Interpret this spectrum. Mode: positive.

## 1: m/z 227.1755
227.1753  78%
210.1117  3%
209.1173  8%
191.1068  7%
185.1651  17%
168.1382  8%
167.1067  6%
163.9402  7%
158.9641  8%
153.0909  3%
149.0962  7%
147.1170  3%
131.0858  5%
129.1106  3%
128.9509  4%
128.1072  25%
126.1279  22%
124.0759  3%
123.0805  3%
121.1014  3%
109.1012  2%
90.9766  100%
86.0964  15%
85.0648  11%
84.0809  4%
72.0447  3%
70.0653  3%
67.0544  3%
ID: Composition C12H23N2O2+; not identified further. Another ion of the same compound would help confirm this. RT 2.6 min.

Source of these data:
Organism or sample type: Homo sapiens
MS platform: Q Exactive
Study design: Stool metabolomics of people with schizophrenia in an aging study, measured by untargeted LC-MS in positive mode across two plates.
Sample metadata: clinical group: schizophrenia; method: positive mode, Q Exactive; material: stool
Title: Schizophrenia and aging study
Repository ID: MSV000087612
